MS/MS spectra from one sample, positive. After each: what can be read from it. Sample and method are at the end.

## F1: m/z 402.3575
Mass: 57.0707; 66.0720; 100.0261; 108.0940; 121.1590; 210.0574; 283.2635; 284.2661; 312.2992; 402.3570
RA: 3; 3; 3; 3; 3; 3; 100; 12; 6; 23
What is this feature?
Best ion formula, uncertain: C23H48NO4+. Eluted at 13.8 min.
Ranked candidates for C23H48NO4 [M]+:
  30% 2-hexadecanoyloxyethyl-bis(2-hydroxyethyl)-methylazanium, CCCCCCCCCCCCCCCC(=O)OCC[N+](C)(CCO)CCO
  70% other
Fragment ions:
  283.2635: C18H35O2+
  402.3570: precursor

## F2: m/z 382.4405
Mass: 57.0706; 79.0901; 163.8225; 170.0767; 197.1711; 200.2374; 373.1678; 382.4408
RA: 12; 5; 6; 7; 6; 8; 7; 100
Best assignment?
The ion is C26H56N+. Eluted at 13.8 min.

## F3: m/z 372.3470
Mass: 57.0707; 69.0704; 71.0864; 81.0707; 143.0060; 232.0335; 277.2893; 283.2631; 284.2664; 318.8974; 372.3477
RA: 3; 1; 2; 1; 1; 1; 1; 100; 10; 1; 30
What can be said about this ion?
The ion is C22H46NO3+. Eluted at 13.9 min.

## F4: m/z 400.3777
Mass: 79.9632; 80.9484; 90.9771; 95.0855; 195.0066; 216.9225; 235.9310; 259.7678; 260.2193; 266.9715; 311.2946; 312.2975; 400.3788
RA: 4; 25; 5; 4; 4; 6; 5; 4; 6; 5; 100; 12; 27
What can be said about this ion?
Tentative formulas, best first: C24H50NO3+ (31% of fragment height). Eluted at 13.9 min.

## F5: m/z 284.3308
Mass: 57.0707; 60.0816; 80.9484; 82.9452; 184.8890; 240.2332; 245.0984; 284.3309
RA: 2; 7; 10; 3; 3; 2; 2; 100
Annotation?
Best ion formula, uncertain: C19H42N+. Eluted at 13.9 min.

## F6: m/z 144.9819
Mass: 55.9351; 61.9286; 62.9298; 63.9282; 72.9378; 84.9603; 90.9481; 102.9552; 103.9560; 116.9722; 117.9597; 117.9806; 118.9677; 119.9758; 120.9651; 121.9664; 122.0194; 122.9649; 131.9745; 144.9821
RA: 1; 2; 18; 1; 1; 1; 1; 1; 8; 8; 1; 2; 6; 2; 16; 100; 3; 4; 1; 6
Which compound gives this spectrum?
Reads as inorganic or metal-containing ion. Eluted at 14.2 min.

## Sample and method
Organism listed for the study: Rattus norvegicus
Acquired on: Q Exactive
Method: wash method
Project: ONR Primary - Stool and Plasma
